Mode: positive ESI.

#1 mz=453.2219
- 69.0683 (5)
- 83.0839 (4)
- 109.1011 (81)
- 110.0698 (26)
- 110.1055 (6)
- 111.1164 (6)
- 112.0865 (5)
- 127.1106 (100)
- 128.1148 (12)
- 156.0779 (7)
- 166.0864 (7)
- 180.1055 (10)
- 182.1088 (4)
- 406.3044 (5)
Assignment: Best ion formula, uncertain: C20H37O9S+. This ion alone may not settle the call. Observed at 4.4 min.
Peaks:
- m/z 69.0683 C5H9+
- m/z 83.0839 C6H11+
- m/z 109.1011 C8H13+
- m/z 111.1164 C8H15+
- m/z 127.1106 C8H15O+

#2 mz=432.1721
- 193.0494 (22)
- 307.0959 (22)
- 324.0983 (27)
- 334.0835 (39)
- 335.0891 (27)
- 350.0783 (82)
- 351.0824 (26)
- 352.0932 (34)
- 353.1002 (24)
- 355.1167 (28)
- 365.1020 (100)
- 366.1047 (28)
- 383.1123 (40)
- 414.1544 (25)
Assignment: Likely metal adduct ion. Observed at 3.7 min.

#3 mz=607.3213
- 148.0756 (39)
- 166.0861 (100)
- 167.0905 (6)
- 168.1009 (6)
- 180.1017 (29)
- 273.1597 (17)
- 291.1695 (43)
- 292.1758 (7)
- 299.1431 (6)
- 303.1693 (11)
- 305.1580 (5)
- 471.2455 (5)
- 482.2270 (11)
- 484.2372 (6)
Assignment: Ion C33H43N4O7+, likely [M+H]+ of C33H42N4O7; structure open. Observed at 4.8 min.
Peaks:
- m/z 148.0756 C9H10NO+
- m/z 166.0861 C9H12NO2+
- m/z 168.1009 C9H14NO2+
- m/z 180.1017 C10H14NO2+
- m/z 299.1431 C22H19O+
- m/z 484.2372 C26H34N3O6+

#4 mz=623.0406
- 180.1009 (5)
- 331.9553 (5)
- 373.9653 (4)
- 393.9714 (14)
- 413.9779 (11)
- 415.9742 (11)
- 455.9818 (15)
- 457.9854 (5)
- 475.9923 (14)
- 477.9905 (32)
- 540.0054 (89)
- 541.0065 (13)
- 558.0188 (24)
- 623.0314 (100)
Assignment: Likely inorganic or metal-containing ion. This scan alone may not settle the call. Observed at 3.7 min.

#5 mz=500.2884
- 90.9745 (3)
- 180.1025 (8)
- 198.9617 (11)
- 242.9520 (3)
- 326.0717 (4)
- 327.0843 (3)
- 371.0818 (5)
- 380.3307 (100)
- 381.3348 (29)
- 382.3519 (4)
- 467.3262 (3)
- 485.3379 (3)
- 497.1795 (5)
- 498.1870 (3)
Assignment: Best ion formula, uncertain: C27H43NNaO4S+. Observed at 4.4 min.
Peaks:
- m/z 380.3307 C25H43NNa+
Structure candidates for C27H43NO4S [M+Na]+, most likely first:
- CC1CCC2C(C)C3C(CC4C5CC=C6CC(OS(=O)(=O)O)CCC6(C)C5CCC43C)N2C1 (in silico), p=0.12
- something else, p=0.88

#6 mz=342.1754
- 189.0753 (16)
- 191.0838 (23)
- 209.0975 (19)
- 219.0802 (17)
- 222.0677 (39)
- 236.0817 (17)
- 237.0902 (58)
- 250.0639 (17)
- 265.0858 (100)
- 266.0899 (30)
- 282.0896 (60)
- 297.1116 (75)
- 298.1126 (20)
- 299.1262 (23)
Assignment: Best ion formula, uncertain: C20H24NO4+. Observed at 2.9 min.
Peaks:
- m/z 191.0838 C15H11+
- m/z 209.0975 C15H13O+
- m/z 237.0902 C16H13O2+
- m/z 265.0858 C17H13O3+
- m/z 297.1116 C18H17O4+
- m/z 299.1262 C18H19O4+

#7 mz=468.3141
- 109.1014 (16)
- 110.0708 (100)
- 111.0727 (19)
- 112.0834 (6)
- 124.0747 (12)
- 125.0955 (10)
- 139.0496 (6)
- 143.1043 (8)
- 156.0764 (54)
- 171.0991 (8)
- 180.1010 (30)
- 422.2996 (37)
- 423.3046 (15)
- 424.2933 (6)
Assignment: Ion C24H42N3O6+, likely [M+H]+ of C24H41N3O6; structure open. This scan alone may not settle the call. Observed at 4.0 min.
Peaks:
- m/z 109.1014 C8H13+
- m/z 110.0708 C5H8N3+
- m/z 124.0747 C7H10NO+
- m/z 125.0955 C8H13O+
- m/z 139.0496 C6H7N2O2+
- m/z 156.0764 C6H10N3O2+
- m/z 180.1010 C10H14NO2+
- m/z 422.2996 C23H40N3O4+

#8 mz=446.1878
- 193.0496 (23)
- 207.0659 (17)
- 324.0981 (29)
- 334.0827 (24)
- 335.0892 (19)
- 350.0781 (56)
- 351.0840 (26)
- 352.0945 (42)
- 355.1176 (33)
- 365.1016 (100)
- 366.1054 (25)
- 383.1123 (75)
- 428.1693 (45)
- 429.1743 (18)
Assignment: [M+H]+ of C23H27NO8; best candidate, uncertain: Narceine, COc1ccc(C(=O)Cc2c(CCN(C)C)cc3c(c2OC)OCO3)c(C(=O)O)c1OC. This scan alone may not settle the call. Observed at 3.7 min.
Peaks:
- m/z 193.0496 C10H9O4+
- m/z 207.0659 C11H11O4+
- m/z 335.0892 C20H15O5+
- m/z 355.1176 C20H19O6+
- m/z 365.1016 C21H17O6+
- m/z 383.1123 C21H19O7+
- m/z 428.1693 C23H26NO7+
Structure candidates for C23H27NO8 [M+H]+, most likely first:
- Narceine, COc1ccc(C(=O)Cc2c(CCN(C)C)cc3c(c2OC)OCO3)c(C(=O)O)c1OC, p=0.63
- something else, p=0.37

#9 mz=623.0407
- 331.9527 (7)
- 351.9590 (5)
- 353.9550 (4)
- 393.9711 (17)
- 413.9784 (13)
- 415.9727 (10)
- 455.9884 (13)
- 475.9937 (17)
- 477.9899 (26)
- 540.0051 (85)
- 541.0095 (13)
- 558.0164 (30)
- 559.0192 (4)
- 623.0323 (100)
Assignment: Likely inorganic or metal-containing ion. This scan alone may not settle the call. Observed at 3.2 min.

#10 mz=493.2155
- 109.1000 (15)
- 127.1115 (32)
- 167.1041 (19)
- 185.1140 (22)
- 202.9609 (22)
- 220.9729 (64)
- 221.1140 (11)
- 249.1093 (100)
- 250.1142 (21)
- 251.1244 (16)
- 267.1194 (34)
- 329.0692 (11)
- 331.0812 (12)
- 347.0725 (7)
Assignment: Best ion formula, uncertain: C20H38NaO10S+. Observed at 3.8 min.
Peaks:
- m/z 127.1115 C8H15O+
- m/z 185.1140 C8H18NaO3+
- m/z 202.9609 C4H4NaO6S+
- m/z 331.0812 C12H20NaO7S+
- m/z 347.0725 C12H20NaO8S+

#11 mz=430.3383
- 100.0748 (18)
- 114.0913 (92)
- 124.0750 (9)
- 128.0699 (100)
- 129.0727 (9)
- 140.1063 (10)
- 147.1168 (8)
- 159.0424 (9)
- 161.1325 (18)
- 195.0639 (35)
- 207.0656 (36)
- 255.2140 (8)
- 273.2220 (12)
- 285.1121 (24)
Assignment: Best ion formula, uncertain: C27H44NO3+. This scan alone may not settle the call. Observed at 4.2 min.
Peaks:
- m/z 100.0748 C5H10NO+
- m/z 114.0913 C6H12NO+
- m/z 124.0750 C7H10NO+
- m/z 128.0699 C6H10NO2+
- m/z 140.1063 C8H14NO+
- m/z 147.1168 C11H15+
- m/z 159.0424 C10H7O2+
- m/z 161.1325 C12H17+
- m/z 273.2220 C19H29O+

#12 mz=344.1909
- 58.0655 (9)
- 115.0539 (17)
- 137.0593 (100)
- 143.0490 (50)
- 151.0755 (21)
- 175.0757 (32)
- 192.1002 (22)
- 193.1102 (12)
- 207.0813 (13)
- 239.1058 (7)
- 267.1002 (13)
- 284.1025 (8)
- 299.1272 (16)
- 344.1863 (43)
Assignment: [M]+ of C20H26NO4; probably Tembetarine, COc1ccc(CC2c3cc(O)c(OC)cc3CC[N+]2(C)C)cc1O or a near isomer. Observed at 2.8 min.
Peaks:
- m/z 58.0655 C3H8N+
- m/z 115.0539 C9H7+
- m/z 137.0593 C8H9O2+
- m/z 143.0490 C10H7O+
- m/z 151.0755 C9H11O2+
- m/z 175.0757 C11H11O2+
- m/z 192.1002 C11H14NO2+
- m/z 239.1058 C16H15O2+
- m/z 267.1002 C17H15O3+
- m/z 299.1272 C18H19O4+
- m/z 344.1863 C20H26NO4+ (precursor)
Structure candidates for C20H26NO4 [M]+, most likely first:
- COc1cc(CC2c3cc(O)c(OC)cc3CC[N+]2(C)C)ccc1O, p=0.06
- Tembetarine, COc1ccc(CC2c3cc(O)c(OC)cc3CC[N+]2(C)C)cc1O, p=0.05
- COc1ccc(CC2c3cc(OC)c(O)cc3CC[N+]2(C)C)cc1O, p=0.04
- something else, p=0.85

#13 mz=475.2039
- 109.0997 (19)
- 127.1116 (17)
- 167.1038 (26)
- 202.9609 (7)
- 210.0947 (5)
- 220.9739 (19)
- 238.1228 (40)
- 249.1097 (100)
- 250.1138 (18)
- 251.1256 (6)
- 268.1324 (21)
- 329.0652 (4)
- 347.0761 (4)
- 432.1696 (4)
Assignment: Best ion formula, uncertain: C20H36NaO9S+. This scan alone may not settle the call. Observed at 4.4 min.
Peaks:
- m/z 127.1116 C8H15O+
- m/z 202.9609 C4H4NaO6S+
- m/z 329.0652 C12H18NaO7S+
- m/z 347.0761 C12H20NaO8S+

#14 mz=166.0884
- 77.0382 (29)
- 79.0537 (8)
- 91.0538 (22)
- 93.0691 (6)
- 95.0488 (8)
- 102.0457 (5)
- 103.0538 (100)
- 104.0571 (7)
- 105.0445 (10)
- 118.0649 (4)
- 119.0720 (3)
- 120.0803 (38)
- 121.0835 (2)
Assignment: [M+H]+ of C9H11NO2; best candidate, uncertain: Phenylalanine, NC(Cc1ccccc1)C(=O)O. Observed at 0.5 min.
Peaks:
- m/z 77.0382 C6H5+
- m/z 79.0537 C6H7+
- m/z 91.0538 C7H7+
- m/z 93.0691 C7H9+
- m/z 95.0488 C6H7O+
- m/z 103.0538 C8H7+
- m/z 118.0649 C8H8N+
- m/z 120.0803 C8H10N+
Structure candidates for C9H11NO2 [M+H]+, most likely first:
- Phenylalanine, NC(Cc1ccccc1)C(=O)O, p=0.68
- something else, p=0.32

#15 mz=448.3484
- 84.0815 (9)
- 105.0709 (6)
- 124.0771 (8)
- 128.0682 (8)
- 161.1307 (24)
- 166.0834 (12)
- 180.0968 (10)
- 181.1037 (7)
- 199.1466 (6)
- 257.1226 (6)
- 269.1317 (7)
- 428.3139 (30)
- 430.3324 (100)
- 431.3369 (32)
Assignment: Best ion formula, uncertain: C27H46NO4+. This scan alone may not settle the call. Observed at 4.3 min.
Peaks:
- m/z 84.0815 C5H10N+
- m/z 105.0709 C8H9+
- m/z 128.0682 C6H10NO2+
- m/z 161.1307 C12H17+
- m/z 166.0834 C9H12NO2+
- m/z 199.1466 C15H19+
- m/z 430.3324 C27H44NO3+

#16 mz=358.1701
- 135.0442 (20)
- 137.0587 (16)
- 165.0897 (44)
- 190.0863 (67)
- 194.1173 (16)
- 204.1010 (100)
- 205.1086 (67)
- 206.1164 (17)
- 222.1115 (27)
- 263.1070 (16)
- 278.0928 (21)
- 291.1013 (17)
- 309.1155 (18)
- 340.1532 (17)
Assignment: Likely calcium adduct ion: CaC17H29NO3Na+. Observed at 2.9 min.

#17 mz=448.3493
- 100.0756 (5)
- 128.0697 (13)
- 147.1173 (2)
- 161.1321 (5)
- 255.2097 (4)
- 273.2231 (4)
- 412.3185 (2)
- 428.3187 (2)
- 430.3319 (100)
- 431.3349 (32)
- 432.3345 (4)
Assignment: The ion is C27H46NO4+. This scan alone may not settle the call. Observed at 4.1 min.
Peaks:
- m/z 100.0756 C5H10NO+
- m/z 128.0697 C6H10NO2+
- m/z 161.1321 C12H17+
- m/z 273.2231 C19H29O+
- m/z 430.3319 C27H44NO3+

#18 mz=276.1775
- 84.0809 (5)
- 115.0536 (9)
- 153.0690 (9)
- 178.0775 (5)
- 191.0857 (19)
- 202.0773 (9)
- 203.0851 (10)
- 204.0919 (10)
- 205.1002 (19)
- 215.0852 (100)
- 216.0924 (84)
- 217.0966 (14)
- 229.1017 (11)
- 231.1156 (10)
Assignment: Best ion formula, uncertain: C20H22N+. Observed at 4.5 min.
Peaks:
- m/z 84.0809 C5H10N+
- m/z 115.0536 C9H7+
- m/z 153.0690 C12H9+
- m/z 191.0857 C15H11+
- m/z 203.0851 C16H11+
- m/z 205.1002 C16H13+
- m/z 231.1156 C18H15+

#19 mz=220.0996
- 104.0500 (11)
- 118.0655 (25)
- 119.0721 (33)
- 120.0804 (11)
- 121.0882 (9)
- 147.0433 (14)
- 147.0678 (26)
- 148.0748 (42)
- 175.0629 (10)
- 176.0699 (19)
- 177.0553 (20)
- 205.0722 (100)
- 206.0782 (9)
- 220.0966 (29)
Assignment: [M]+ of C12H14NO3, probably C[O+]=C1C2=CN(C)CCC2=CC2=C1OCO2. Class: Dihydroisoquinolines. Observed at 1.9 min.
Peaks:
- m/z 104.0500 C7H6N+
- m/z 118.0655 C8H8N+
- m/z 120.0804 C8H10N+
- m/z 147.0433 C9H7O2+
- m/z 148.0748 C9H10NO+
- m/z 176.0699 C10H10NO2+
- m/z 177.0553 C10H9O3+
- m/z 220.0966 C12H14NO3+ (precursor)
Structure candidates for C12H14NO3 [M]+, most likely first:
- C[O+]=C1C2=CN(C)CCC2=CC2=C1OCO2, p=0.79
- something else, p=0.21

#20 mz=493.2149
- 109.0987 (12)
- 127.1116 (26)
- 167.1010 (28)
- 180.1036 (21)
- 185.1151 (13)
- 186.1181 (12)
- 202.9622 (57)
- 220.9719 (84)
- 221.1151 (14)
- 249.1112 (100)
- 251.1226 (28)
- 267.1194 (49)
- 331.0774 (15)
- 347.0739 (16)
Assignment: Best ion formula, uncertain: C20H38NaO10S+. Observed at 3.8 min.
Peaks:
- m/z 127.1116 C8H15O+
- m/z 251.1226 C12H20NaO4+
- m/z 331.0774 C12H20NaO7S+
- m/z 347.0739 C12H20NaO8S+

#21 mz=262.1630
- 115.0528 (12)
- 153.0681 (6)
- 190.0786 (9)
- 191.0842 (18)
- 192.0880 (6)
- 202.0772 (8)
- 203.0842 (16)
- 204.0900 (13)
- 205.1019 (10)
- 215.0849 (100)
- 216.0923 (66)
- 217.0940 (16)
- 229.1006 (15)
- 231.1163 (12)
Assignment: The ion is C19H20N+. Class: Dibenzocycloheptenes. Observed at 4.4 min.
Peaks:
- m/z 115.0528 C9H7+
- m/z 153.0681 C12H9+
- m/z 191.0842 C15H11+
- m/z 203.0842 C16H11+
- m/z 205.1019 C16H13+
- m/z 231.1163 C18H15+

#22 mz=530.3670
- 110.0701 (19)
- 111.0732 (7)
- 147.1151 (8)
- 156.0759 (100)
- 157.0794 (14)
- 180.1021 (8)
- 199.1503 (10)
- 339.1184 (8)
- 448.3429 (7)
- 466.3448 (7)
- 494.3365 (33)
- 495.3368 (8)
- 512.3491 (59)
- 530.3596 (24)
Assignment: [M+H]+ of C30H47N3O5; probably His-DCA, CC(CCC(=O)NC(Cc1cnc[nH]1)C(=O)O)C1CCC2C3CCC4CC(O)CCC4(C)C3CC(O)C12C or a near isomer. Observed at 4.7 min.
Peaks:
- m/z 110.0701 C5H8N3+
- m/z 147.1151 C11H15+
- m/z 156.0759 C6H10N3O2+
- m/z 180.1021 C10H14NO2+
- m/z 448.3429 C27H46NO4+
- m/z 466.3448 C29H44N3O2+
- m/z 494.3365 C30H44N3O3+
- m/z 512.3491 C30H46N3O4+
- m/z 530.3596 C30H48N3O5+ (precursor)

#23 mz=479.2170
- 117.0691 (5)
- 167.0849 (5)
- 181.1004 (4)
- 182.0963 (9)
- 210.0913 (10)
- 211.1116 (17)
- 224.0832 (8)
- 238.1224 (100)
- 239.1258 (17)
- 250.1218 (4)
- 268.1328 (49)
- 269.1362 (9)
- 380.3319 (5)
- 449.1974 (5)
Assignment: Ion C28H32ClN2O3+, likely [M+H]+ of C28H31ClN2O3; structure open. This scan alone may not settle the call. Observed at 4.4 min.
Peaks:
- m/z 117.0691 C9H9+
- m/z 167.0849 C13H11+
- m/z 181.1004 C14H13+
- m/z 182.0963 C13H12N+
- m/z 210.0913 C14H12NO+
- m/z 211.1116 C15H15O+
- m/z 224.0832 C12H15ClNO+
- m/z 238.1224 C16H16NO+
- m/z 268.1328 C17H18NO2+
- m/z 449.1974 C27H30ClN2O2+

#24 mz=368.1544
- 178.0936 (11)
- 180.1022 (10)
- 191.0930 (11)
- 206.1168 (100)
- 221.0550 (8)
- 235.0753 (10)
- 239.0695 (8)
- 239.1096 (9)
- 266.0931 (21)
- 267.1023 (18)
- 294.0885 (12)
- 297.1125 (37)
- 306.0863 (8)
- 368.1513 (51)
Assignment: Best ion formula, uncertain: C21H23ClN3O+. This ion alone may not settle the call. Observed at 3.3 min.

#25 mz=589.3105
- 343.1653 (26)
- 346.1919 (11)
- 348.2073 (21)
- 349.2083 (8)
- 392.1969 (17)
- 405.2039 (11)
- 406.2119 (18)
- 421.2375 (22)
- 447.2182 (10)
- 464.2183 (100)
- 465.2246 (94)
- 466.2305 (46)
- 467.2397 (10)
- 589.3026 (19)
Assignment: Ion C33H41N4O6+, likely [M+H]+ of C33H40N4O6; structure open. This scan alone may not settle the call. Observed at 4.6 min.
Peaks:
- m/z 465.2246 C28H33O6+
- m/z 589.3026 C33H41N4O6+ (precursor)
Structure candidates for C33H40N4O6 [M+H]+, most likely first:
- CCC1=C(C)C(C=c2[nH]c(=Cc3[nH]c(CC4NC(=O)C(C)=C4CC)c(C)c3CCC(=O)O)c(CCC(=O)O)c2C)=NC1=O, p=0.34
- something else, p=0.66

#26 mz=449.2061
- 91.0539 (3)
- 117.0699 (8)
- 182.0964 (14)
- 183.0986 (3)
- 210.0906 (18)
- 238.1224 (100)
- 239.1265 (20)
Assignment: [M+H]+ of C27H29ClN2O2, probably NC(=O)C(CCN1CCC(O)(c2ccc(Cl)cc2)CC1)(c1ccccc1)c1ccccc1. Observed at 4.5 min.
Peaks:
- m/z 117.0699 C9H9+
- m/z 182.0964 C13H12N+
- m/z 210.0906 C14H12NO+ (*C(C(N)=O)(c1ccccc1)c1ccccc1)
- m/z 238.1224 C16H16NO+ (*CCC(C(N)=O)(c1ccccc1)c1ccccc1)
Structure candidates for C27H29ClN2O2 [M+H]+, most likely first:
- NC(=O)C(CCN1CCC(O)(c2ccc(Cl)cc2)CC1)(c1ccccc1)c1ccccc1, p=0.79
- something else, p=0.21

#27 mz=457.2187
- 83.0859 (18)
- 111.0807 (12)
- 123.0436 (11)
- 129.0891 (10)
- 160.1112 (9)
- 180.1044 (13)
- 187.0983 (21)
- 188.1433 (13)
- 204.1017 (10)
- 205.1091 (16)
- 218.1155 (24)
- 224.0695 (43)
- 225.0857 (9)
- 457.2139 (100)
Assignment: Best ion formula, uncertain: C28H29N2O4+. Observed at 4.1 min.
Peaks:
- m/z 83.0859 C6H11+
- m/z 111.0807 C7H11O+
- m/z 123.0436 C7H7O2+
- m/z 129.0891 C7H13O2+
- m/z 160.1112 C11H14N+
- m/z 188.1433 C13H18N+
- m/z 204.1017 C12H14NO2+
- m/z 218.1155 C13H16NO2+
- m/z 224.0695 C14H10NO2+
- m/z 225.0857 C10H13N2O4+
- m/z 457.2139 C28H29N2O4+ (precursor)

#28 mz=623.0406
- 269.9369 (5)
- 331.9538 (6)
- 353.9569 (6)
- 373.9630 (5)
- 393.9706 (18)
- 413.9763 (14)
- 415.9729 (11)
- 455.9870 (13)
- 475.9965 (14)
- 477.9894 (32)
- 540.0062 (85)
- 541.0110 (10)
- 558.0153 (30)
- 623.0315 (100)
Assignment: Likely inorganic or metal-containing ion. This scan alone may not settle the call. Observed at 2.2 min.

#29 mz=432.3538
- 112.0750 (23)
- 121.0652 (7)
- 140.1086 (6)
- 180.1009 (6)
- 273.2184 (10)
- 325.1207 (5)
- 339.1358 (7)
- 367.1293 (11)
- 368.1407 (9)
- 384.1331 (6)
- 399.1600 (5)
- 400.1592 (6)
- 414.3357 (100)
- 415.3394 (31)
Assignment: [M+H]+ of C27H45NO3; a weak lead is CC1CNC2C(C)C3C(CC4C5CCC6CC(O)CCC6(C)C5CCC43C)OC2(O)C1 or something close to it. Observed at 4.5 min.
Peaks:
- m/z 112.0750 C6H10NO+
- m/z 121.0652 C8H9O+
- m/z 180.1009 C10H14NO2+
- m/z 273.2184 C19H29O+
- m/z 414.3357 C27H44NO2+
Structure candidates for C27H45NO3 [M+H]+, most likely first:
- CC1CNC2C(C)C3C(CC4C5CCC6CC(O)CCC6(C)C5CCC43C)OC2(O)C1, p=0.35
- CC1CNC2(CC1O)OC1CC3C4CCC5CC(O)CCC5(C)C4CCC3(C)C1C2C, p=0.06
- Peimine, CC1CCC2N(C1)CC1C3CC4C(CC(O)C5CC(O)CCC54C)C3CCC1C2(C)O, p=0.03
- something else, p=0.56

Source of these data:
Source: Homo sapiens
Mass spectrometer: maXis
Preparation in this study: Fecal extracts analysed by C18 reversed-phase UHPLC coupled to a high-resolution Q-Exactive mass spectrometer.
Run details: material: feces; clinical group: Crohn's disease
Project: IBD Severity Part 2 Human Samples
